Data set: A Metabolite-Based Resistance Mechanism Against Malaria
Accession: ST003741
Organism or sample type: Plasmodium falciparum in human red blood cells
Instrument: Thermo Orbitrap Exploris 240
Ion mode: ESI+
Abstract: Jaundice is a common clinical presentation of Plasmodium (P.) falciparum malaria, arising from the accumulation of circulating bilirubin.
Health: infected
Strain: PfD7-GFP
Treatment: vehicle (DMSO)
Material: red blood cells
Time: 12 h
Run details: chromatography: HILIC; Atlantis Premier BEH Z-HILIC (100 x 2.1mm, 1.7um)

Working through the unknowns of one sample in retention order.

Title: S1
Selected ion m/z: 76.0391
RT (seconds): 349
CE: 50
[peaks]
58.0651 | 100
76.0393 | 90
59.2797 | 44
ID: Composition C2H6NO2+; not identified further. This scan alone may not settle the call.

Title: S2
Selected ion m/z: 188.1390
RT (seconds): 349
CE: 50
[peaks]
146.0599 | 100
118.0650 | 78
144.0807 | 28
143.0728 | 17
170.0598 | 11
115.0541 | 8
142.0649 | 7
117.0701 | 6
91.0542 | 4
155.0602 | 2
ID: No formula scored well. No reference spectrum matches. The spectrum may be mixed.

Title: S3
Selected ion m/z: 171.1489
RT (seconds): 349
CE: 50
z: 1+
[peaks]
72.0443 | 100 = C3H6NO+
46.0652 | 69 = C2H8N+
89.0711 | 65 = C3H9N2O+
55.0543 | 48 = C4H7+
171.1495 | 33 = C9H19N2O+ (precursor)
84.0440 | 33 = C4H6NO+
121.8766 | 26
152.0296 | 23
120.0350 | 23
57.0698 | 22 = C4H9+
ID: Likely 3-Cyclohexyl-1,1-dimethylurea, CN(C)C(=O)NC1CCCCC1 (C9H18N2O, [M+H]+). Confidence 0.88.
Possible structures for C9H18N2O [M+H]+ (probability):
  3-Cyclohexyl-1,1-dimethylurea, CN(C)C(=O)NC1CCCCC1 0.88
  not listed 0.12

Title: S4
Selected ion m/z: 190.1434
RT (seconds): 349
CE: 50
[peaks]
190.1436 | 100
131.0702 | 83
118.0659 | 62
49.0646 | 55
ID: Composition C9H20NO3+; not identified further.

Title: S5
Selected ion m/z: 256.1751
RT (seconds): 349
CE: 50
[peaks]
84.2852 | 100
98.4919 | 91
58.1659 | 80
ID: Composition C10H26NO6+; not identified further. Another ion of the same compound would help confirm this. Much of the strong signal is not assigned to this ion.

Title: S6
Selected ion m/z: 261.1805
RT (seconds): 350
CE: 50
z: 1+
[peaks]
144.1020 | 100 = C7H14NO2+
118.0863 | 21 = C5H12NO2+
83.3557 | 16
78.1820 | 15
193.8091 | 14
53.2641 | 13
59.5590 | 12
ID: Composition C12H25N2O4+; not identified further. Confidence 0.93.

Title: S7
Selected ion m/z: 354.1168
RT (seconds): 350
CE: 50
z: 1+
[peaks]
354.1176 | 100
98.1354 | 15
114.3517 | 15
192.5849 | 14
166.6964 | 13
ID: Composition C12H21KN5O5+; not identified further. Another ion of the same compound would help confirm this.

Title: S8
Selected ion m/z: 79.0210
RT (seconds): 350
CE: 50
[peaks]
79.0212 | 100 = C2H7OS+ (precursor)
63.9977 | 24
61.0105 | 9 = C2H5S+
62.0186 | 3
76.1755 | 2
ID: C2H6OS, seen as [M+H]+; assigned to Dimethyl sulfoxide, C[S+](C)[O-]. Confidence 0.90.
Possible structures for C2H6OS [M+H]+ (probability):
  Dimethyl sulfoxide, C[S+](C)[O-] 0.90
  not listed 0.10

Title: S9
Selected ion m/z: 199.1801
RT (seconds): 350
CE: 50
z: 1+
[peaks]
74.0964 | 100 = C4H12N+
100.0755 | 32 = C5H10NO+
63.3437 | 24
55.3295 | 23
94.0470 | 22
62.4616 | 22
82.6082 | 21
ID: C11H23N2O+; most likely C11H22N2O as [M+H]+. No structure assigned. Confidence 0.91.
Possible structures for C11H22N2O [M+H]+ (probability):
  3-cyclohexyl-1,1-diethylurea, CCN(CC)C(=O)NC1CCCCC1 0.39
  not listed 0.61

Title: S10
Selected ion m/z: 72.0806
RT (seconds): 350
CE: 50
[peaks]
72.0807 | 100 = C4H10N+ (precursor)
55.0543 | 42 = C4H7+
59.1066 | 13
51.5600 | 12
ID: Composition C4H10N+; not identified further. This scan alone may not settle the call. Confidence 0.98.

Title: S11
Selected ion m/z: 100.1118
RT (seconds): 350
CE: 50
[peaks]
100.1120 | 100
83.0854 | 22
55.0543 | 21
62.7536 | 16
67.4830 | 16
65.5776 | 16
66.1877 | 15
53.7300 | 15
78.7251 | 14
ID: Composition C6H14N+; not identified further.

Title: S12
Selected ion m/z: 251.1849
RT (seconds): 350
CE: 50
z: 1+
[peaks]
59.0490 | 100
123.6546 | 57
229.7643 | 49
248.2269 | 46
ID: Tentative composition C12H27O5+. Much of the strong signal is not assigned to this ion.

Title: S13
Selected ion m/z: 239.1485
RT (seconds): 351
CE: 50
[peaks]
89.0594 | 100 = C4H9O2+
218.7020 | 16
118.0858 | 16
134.3540 | 15
68.2115 | 14
ID: Composition C10H23O6+; not identified further. This scan alone may not settle the call. Confidence 0.95.
Possible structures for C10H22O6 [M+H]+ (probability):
  pentaethylene glycol, OCCOCCOCCOCCOCCO 0.46
  not listed 0.54

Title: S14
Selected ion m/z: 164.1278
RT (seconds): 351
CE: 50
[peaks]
164.1281 | 100 = C7H18NO3+ (precursor)
120.1021 | 40 = C5H14NO2+
102.0915 | 30 = C5H12NO+
58.0652 | 16 = C3H8N+
79.8942 | 12
83.8946 | 12
ID: C7H18NO3+; most likely C7H17NO3 as [M+H]+. No structure assigned. Confidence 0.86.
Possible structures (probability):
  tris(2-hydroxyethyl)-methylazanium, C[N+](CCO)(CCO)CCO as [M]+ 0.15
  1-[2-[2-(methylamino)ethoxy]ethoxy]ethanol, CNCCOCCOC(C)O as [M+H]+ 0.06
  1-[2-(3-aminopropoxy)ethoxy]ethanol, CC(O)OCCOCCCN as [M+H]+ 0.03
  not listed 0.76

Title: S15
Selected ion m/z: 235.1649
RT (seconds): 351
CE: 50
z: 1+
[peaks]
118.0862 | 100 = C5H12NO2+
73.1894 | 4
175.0141 | 4
68.6697 | 4
71.0673 | 4
75.8462 | 4
ID: Composition C10H23N2O4+; not identified further. Confidence 0.97.
